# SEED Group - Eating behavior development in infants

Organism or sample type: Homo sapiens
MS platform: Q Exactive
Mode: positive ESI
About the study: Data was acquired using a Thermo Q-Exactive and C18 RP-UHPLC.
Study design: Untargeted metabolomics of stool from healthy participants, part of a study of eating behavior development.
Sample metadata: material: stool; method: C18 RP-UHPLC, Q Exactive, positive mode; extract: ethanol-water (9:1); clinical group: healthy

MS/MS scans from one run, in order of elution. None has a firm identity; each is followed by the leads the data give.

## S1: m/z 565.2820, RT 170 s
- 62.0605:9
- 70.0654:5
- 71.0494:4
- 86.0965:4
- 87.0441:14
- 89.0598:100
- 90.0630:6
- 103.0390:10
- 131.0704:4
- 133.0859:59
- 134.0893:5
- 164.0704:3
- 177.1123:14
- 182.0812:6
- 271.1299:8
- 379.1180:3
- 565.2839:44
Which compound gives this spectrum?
C24H46NaO13+; most likely C24H46O13 as [M+Na]+. No structure assigned. Another ion of the same compound would help confirm this.
Peaks:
87.0441 C4H7O2+
89.0598 C4H9O2+
103.0390 C4H7O3+
133.0859 C6H13O3+
177.1123 C8H17O4+
565.2839 precursor

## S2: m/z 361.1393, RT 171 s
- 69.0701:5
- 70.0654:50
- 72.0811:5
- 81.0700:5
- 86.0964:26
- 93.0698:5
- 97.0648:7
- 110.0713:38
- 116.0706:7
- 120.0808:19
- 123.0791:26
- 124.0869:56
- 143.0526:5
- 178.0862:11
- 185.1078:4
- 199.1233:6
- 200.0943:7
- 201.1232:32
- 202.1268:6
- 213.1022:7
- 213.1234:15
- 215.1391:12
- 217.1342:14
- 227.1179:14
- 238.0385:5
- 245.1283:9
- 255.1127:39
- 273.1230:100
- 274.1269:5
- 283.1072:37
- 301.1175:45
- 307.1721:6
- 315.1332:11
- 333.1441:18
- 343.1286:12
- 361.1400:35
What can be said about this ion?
C18H21N2O6+; most likely C18H20N2O6 as [M+H]+. No structure assigned. A better scan would help confirm this.
Structure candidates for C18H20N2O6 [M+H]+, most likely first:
CC1=C(CCC(=O)O)C(=Cc2[nH]c(C=O)c(C)c2CCC(=O)O)NC1=O (in silico), p=0.07
Cc1c(-c2[nH]c(C=O)c(CCC(=O)O)c2C)[nH]c(C=O)c1CCC(=O)O (in silico), p=0.03
Cc1c(C=O)[nH]c(-c2[nH]c(C=O)c(C)c2CCC(=O)O)c1CCC(=O)O (in silico), p=0.03
none of these, p=0.87
Peaks:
69.0701 C5H9+
70.0654 C4H8N+
72.0811 C4H10N+
81.0700 C6H9+
86.0964 C5H12N+
93.0698 C7H9+
97.0648 C6H9O+
116.0706 C5H10NO2+
120.0808 C8H10N+
178.0862 C10H12NO2+
185.1078 C12H13N2+
199.1233 C13H15N2+
213.1022 C13H13N2O+
213.1234 C10H17N2O3+
217.1342 C13H17N2O+
227.1179 C14H15N2O+
245.1283 C14H17N2O2+
255.1127 C15H15N2O2+
273.1230 C15H17N2O3+
283.1072 C16H15N2O3+
301.1175 C16H17N2O4+
315.1332 C17H19N2O4+
333.1441 C17H21N2O5+
343.1286 C18H19N2O5+
361.1400 precursor

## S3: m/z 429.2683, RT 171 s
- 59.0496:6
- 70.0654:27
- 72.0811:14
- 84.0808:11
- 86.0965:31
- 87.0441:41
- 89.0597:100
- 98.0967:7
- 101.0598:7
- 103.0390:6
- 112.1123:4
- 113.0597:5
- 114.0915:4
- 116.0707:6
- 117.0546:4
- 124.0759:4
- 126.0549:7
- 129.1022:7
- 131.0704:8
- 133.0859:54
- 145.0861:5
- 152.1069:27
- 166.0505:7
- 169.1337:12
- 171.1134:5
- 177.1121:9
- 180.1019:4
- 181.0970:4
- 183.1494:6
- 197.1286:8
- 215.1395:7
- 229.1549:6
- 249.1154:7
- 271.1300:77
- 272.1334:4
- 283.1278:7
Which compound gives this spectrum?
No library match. No formula scored well. Low-mass fragments fit 169.1337 C9H17N2O+, 152.1069 C9H14NO+, 133.0859 C6H13O3+, 131.0704 C6H11O3+, 129.1022 C6H13N2O+, 126.0549 C6H8NO2+, 116.0707 C5H10NO2+, 103.0390 C4H7O3+, 101.0598 C5H9O2+, 98.0967 C6H12N+, 89.0597 C4H9O2+, 87.0441 C4H7O2+, 86.0965 C5H12N+, 84.0808 C5H10N+, 72.0811 C4H10N+, 70.0654 C4H8N+, 59.0496 C3H7O+. Possible markers: 133.0859 (polyethylene glycol unit), 89.0597 (polyethylene glycol unit), 86.0965 (leucine or isoleucine immonium).

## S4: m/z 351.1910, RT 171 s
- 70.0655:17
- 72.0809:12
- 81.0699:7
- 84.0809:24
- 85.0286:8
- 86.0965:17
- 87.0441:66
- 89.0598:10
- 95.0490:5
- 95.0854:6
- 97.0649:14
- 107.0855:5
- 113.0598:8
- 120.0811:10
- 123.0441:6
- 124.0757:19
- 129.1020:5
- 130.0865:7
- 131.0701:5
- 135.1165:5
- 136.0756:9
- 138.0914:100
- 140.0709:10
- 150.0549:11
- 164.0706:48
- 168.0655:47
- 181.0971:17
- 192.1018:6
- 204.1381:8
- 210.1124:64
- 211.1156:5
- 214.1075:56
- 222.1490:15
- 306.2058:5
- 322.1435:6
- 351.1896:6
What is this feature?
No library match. Candidate ion formulas, none certain: C18H27N2O5+ (100% of fragment height). The first would be C18H26N2O5 as [M+H]+. If C18H27N2O5+: assigned ions: 222.1490 C13H20NO2+, 214.1075 C10H16NO4+, 210.1124 C11H16NO3+, 204.1381 C13H18NO+, 192.1018 C11H14NO2+, 181.0971 C9H13N2O2+, 168.0655 C8H10NO3+, 164.0706 C9H10NO2+, 150.0549 C8H8NO2+, 140.0709 C7H10NO2+, 138.0914 C8H12NO+, 136.0756 C8H10NO+, 135.1165 C10H15+, 131.0701 C6H11O3+, 130.0865 C6H12NO2+, 129.1020 C6H13N2O+, 124.0757 C7H10NO+, 123.0441 C7H7O2+, 120.0811 C8H10N+, 113.0598 C6H9O2+, 107.0855 C8H11+, 97.0649 C6H9O+, 95.0854 C7H11+, 95.0490 C6H7O+, 87.0441 C4H7O2+, 86.0965 C5H12N+, 85.0286 C4H5O2+, 84.0809 C5H10N+, 81.0699 C6H9+, 72.0809 C4H10N+, 70.0655 C4H8N+. Losses from the precursor: C5H7NO3 to 222.1490.

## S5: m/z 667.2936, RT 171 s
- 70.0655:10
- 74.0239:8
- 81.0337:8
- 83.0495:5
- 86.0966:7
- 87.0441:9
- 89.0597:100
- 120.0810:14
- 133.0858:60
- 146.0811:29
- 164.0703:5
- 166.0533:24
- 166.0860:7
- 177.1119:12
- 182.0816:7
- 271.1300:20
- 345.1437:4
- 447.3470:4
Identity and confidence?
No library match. No formula scored well. Low-mass fragments fit 146.0811 C6H12NO3+, 133.0858 C6H13O3+, 120.0810 C8H10N+, 89.0597 C4H9O2+, 87.0441 C4H7O2+, 86.0966 C5H12N+, 81.0337 C5H5O+, 74.0239 C2H4NO2+, 70.0655 C4H8N+. Possible markers: 133.0858 (polyethylene glycol unit), 89.0597 (polyethylene glycol unit).

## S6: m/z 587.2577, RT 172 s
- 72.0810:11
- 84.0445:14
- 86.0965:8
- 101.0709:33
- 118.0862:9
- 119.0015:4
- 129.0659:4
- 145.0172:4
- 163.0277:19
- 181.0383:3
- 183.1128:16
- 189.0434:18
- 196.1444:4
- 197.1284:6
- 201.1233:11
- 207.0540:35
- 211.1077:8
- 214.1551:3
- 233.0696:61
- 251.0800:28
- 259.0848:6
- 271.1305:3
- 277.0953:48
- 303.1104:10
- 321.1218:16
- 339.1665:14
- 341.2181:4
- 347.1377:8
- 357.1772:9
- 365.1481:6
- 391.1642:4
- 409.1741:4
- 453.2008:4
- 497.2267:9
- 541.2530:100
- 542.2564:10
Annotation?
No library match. No formula scored well. Losses from the precursor: CH2O2 to 541.2530. Low-mass fragments fit 118.0862 C5H12NO2+, 101.0709 C4H9N2O+, 86.0965 C5H12N+, 84.0445 C4H6NO+, 72.0810 C4H10N+.

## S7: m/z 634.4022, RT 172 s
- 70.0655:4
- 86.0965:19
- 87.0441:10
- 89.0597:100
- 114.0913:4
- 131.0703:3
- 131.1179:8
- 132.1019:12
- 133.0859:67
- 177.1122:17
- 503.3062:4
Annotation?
C28H60NO14+; most likely C28H56O14 as [M+NH4]+. No structure assigned.
Structure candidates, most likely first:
CC(C)(C)OC(=O)COCCOCCOCCOCCOCCOCCOCCOCCOCCOCCOCCO as [M+NH4]+, p=0.10
NCCOCCOCCOCCOCCOCCOCCOCCOCCOCCOCCOCCOCCOCCO as [M+H]+, p=0.05
C=COCCOCCOCCOCCOCCOCCOCCOCCOCCOCCOCCOCCOCCO as [M+NH4]+ (in silico), p=0.05
none of these, p=0.80
Peaks:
87.0441 C4H7O2+
89.0597 C4H9O2+
133.0859 C6H13O3+
177.1122 C8H17O4+
503.3062 C22H47O12+

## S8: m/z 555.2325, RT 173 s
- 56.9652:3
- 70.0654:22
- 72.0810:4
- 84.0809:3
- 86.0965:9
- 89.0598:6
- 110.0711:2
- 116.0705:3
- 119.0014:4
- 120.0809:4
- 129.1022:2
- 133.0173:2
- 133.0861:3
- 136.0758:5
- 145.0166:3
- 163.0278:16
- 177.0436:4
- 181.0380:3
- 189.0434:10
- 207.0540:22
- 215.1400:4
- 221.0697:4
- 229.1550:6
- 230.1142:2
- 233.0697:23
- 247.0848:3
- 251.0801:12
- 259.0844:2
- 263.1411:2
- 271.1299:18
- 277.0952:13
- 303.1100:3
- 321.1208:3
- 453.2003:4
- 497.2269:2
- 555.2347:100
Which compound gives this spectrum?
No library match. No formula scored well. Low-mass fragments fit 136.0758 C8H10NO+, 133.0861 C6H13O3+, 129.1022 C6H13N2O+, 120.0809 C8H10N+, 116.0705 C5H10NO2+, 110.0711 C5H8N3+, 89.0598 C4H9O2+, 86.0965 C5H12N+, 84.0809 C5H10N+, 72.0810 C4H10N+, 70.0654 C4H8N+. Possible markers: 136.0758 (tyrosine immonium), 120.0809 (phenylalanine immonium), 89.0598 (polyethylene glycol unit).

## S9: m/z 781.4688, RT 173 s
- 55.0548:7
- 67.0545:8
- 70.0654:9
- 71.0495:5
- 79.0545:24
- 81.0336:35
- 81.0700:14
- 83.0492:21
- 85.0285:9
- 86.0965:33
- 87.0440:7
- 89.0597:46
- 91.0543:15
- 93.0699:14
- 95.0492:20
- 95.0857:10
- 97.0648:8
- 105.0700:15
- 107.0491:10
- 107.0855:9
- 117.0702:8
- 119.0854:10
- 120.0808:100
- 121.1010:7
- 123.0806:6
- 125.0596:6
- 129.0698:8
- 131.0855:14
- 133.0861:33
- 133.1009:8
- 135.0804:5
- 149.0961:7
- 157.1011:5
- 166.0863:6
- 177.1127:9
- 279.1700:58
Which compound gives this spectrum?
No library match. No formula scored well. Low-mass fragments fit 157.1011 C12H13+, 149.0961 C10H13O+, 133.1009 C10H13+, 133.0861 C6H13O3+, 131.0855 C10H11+, 129.0698 C10H9+, 125.0596 C7H9O2+, 123.0806 C8H11O+, 120.0808 C8H10N+, 119.0854 C9H11+, 117.0702 C9H9+, 107.0855 C8H11+, 107.0491 C7H7O+, 105.0700 C8H9+, 97.0648 C6H9O+, 95.0857 C7H11+, 95.0492 C6H7O+, 93.0699 C7H9+, 91.0543 C7H7+, 89.0597 C4H9O2+, 87.0440 C4H7O2+, 86.0965 C5H12N+, 85.0285 C4H5O2+, 83.0492 C5H7O+, 81.0700 C6H9+, 81.0336 C5H5O+, 79.0545 C6H7+, 71.0495 C4H7O+, 70.0654 C4H8N+, 67.0545 C5H7+, 55.0548 C4H7+. Possible markers: 133.0861 (polyethylene glycol unit), 120.0808 (phenylalanine immonium), 89.0597 (polyethylene glycol unit).

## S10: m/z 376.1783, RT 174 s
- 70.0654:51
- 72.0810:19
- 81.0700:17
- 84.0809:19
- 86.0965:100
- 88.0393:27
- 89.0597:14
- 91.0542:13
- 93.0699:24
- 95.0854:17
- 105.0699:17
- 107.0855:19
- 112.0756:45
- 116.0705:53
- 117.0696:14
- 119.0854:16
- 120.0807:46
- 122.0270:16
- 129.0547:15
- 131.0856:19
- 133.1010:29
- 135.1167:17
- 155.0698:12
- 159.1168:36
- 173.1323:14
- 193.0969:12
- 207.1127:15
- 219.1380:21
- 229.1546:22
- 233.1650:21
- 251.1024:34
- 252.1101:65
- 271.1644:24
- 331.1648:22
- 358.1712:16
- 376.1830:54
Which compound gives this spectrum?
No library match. No formula scored well. Low-mass fragments fit 173.1323 C13H17+, 159.1168 C12H15+, 135.1167 C10H15+, 133.1010 C10H13+, 131.0856 C10H11+, 129.0547 C6H9O3+, 120.0807 C8H10N+, 119.0854 C9H11+, 117.0696 C9H9+, 116.0705 C5H10NO2+, 112.0756 C6H10NO+, 107.0855 C8H11+, 105.0699 C8H9+, 95.0854 C7H11+, 93.0699 C7H9+, 91.0542 C7H7+, 89.0597 C4H9O2+, 88.0393 C3H6NO2+, 86.0965 C5H12N+, 84.0809 C5H10N+, 81.0700 C6H9+, 72.0810 C4H10N+, 70.0654 C4H8N+. Possible markers: 120.0807 (phenylalanine immonium), 86.0965 (leucine or isoleucine immonium), 84.0809 (lysine or pipecolate immonium).

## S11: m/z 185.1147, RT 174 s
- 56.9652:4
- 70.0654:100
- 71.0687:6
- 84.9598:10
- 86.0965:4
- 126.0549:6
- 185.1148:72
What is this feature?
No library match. No formula scored well. Low-mass fragments fit 126.0549 C6H8NO2+.

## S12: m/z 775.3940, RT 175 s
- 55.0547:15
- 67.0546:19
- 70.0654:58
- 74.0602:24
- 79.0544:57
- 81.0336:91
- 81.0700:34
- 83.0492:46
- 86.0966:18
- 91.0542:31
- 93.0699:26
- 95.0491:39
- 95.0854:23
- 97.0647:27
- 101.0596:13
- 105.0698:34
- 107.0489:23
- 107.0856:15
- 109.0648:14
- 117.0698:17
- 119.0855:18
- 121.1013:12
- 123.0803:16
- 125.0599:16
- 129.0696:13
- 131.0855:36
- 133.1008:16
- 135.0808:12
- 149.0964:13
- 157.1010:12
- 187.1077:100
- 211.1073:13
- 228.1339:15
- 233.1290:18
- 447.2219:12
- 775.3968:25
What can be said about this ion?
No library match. No formula scored well. Low-mass fragments fit 157.1010 C12H13+, 149.0964 C10H13O+, 135.0808 C9H11O+, 133.1008 C10H13+, 131.0855 C10H11+, 129.0696 C10H9+, 125.0599 C7H9O2+, 123.0803 C8H11O+, 119.0855 C9H11+, 117.0698 C9H9+, 109.0648 C7H9O+, 107.0856 C8H11+, 105.0698 C8H9+, 101.0596 C5H9O2+, 97.0647 C6H9O+, 95.0854 C7H11+, 95.0491 C6H7O+, 93.0699 C7H9+, 91.0542 C7H7+, 86.0966 C5H12N+, 83.0492 C5H7O+, 81.0700 C6H9+, 81.0336 C5H5O+, 79.0544 C6H7+, 74.0602 C3H8NO+, 70.0654 C4H8N+, 67.0546 C5H7+, 55.0547 C4H7+. Possible markers: 91.0542 (benzyl or tropylium), 86.0966 (leucine or isoleucine immonium), 70.0654 (proline immonium).

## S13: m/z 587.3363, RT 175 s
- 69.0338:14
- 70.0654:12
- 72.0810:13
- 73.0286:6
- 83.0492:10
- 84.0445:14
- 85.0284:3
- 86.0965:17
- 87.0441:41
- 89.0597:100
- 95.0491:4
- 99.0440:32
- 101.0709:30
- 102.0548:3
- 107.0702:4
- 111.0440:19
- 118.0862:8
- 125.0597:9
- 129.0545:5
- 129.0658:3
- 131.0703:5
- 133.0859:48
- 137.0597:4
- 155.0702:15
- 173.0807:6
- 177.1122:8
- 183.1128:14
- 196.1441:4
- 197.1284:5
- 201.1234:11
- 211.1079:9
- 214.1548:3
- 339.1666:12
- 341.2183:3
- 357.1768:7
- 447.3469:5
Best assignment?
C26H47N6O9+; most likely C26H46N6O9 as [M+H]+. No structure assigned. Likely class: Carboxylic acids and derivatives. A better scan would help confirm this.
Peaks:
69.0338 C4H5O+
70.0654 C4H8N+
72.0810 C4H10N+
73.0286 C3H5O2+
83.0492 C5H7O+
84.0445 C4H6NO+
86.0965 C5H12N+
87.0441 C4H7O2+
89.0597 C4H9O2+
95.0491 C6H7O+
99.0440 C5H7O2+
101.0709 C4H9N2O+
111.0440 C6H7O2+
118.0862 C5H12NO2+
125.0597 C7H9O2+
129.0545 C6H9O3+
131.0703 C6H11O3+
133.0859 C6H13O3+
137.0597 C8H9O2+
155.0702 C8H11O3+
173.0807 C8H13O4+
177.1122 C8H17O4+
183.1128 C9H15N2O2+
196.1441 C10H18N3O+
197.1284 C10H17N2O2+
201.1234 C9H17N2O3+
211.1079 C10H15N2O3+
357.1768 C15H25N4O6+

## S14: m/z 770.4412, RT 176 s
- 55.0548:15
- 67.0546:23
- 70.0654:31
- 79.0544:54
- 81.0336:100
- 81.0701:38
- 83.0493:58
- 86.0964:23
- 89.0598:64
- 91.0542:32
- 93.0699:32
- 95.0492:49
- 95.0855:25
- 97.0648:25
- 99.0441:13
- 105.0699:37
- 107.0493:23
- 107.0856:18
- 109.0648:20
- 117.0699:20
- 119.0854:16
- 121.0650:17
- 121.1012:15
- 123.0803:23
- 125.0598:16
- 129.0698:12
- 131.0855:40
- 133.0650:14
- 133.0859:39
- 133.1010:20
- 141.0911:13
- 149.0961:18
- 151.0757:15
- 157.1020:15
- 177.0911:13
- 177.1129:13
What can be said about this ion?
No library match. No formula scored well. Low-mass fragments fit 151.0757 C9H11O2+, 149.0961 C10H13O+, 141.0911 C8H13O2+, 133.1010 C10H13+, 133.0859 C6H13O3+, 131.0855 C10H11+, 129.0698 C10H9+, 125.0598 C7H9O2+, 121.0650 C8H9O+, 119.0854 C9H11+, 117.0699 C9H9+, 109.0648 C7H9O+, 107.0856 C8H11+, 107.0493 C7H7O+, 105.0699 C8H9+, 99.0441 C5H7O2+, 97.0648 C6H9O+, 95.0855 C7H11+, 95.0492 C6H7O+, 93.0699 C7H9+, 91.0542 C7H7+, 89.0598 C4H9O2+, 86.0964 C5H12N+, 83.0493 C5H7O+, 81.0701 C6H9+, 81.0336 C5H5O+, 79.0544 C6H7+, 70.0654 C4H8N+, 67.0546 C5H7+, 55.0548 C4H7+. Possible markers: 133.0859 (polyethylene glycol unit), 91.0542 (benzyl or tropylium), 89.0598 (polyethylene glycol unit).

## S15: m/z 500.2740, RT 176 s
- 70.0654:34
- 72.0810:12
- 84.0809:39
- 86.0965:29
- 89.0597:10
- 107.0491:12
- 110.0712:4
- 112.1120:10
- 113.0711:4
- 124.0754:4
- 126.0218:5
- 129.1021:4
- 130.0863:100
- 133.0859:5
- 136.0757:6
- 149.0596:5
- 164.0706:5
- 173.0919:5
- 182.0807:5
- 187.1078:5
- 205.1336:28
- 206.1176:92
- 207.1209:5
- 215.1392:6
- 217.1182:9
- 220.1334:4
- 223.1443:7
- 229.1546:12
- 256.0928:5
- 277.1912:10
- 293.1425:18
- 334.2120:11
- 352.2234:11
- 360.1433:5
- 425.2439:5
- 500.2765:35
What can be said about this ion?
C27H38N3O6+; most likely C27H37N3O6 as [M+H]+. No structure assigned.
Structure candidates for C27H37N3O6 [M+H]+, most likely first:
O=C(CO)NCCCCN(CCCNC(=O)CCc1ccc(O)cc1)C(=O)CCc1ccc(O)cc1 (in silico), p=0.15
none of these, p=0.85
Peaks:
70.0654 C4H8N+
72.0810 C4H10N+
84.0809 C5H10N+
86.0965 C5H12N+
107.0491 C7H7O+
110.0712 C5H8N3+
112.1120 C7H14N+
124.0754 C7H10NO+
130.0863 C6H12NO2+
136.0757 C8H10NO+
149.0596 C9H9O2+
164.0706 C9H10NO2+
173.0919 C7H13N2O3+
182.0807 C9H12NO3+
187.1078 C8H15N2O3+
205.1336 C12H17N2O+
206.1176 C12H16NO2+
215.1392 C10H19N2O3+
217.1182 C9H17N2O4+
220.1334 C13H18NO2+
223.1443 C12H19N2O2+
229.1546 C11H21N2O3+
256.0928 C10H14N3O5+
277.1912 C16H25N2O2+
334.2120 C18H28N3O3+
352.2234 C18H30N3O4+
360.1433 C19H22NO6+
425.2439 C25H33N2O4+
500.2765 precursor

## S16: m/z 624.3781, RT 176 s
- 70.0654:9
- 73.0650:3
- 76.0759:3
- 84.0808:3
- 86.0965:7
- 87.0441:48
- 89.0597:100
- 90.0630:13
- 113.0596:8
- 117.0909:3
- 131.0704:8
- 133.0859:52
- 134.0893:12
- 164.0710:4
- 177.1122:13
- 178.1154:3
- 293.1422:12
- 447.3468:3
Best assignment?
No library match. No formula scored well. Low-mass fragments fit 133.0859 C6H13O3+, 131.0704 C6H11O3+, 113.0596 C6H9O2+, 89.0597 C4H9O2+, 87.0441 C4H7O2+, 86.0965 C5H12N+, 70.0654 C4H8N+. Possible markers: 133.0859 (polyethylene glycol unit), 89.0597 (polyethylene glycol unit).
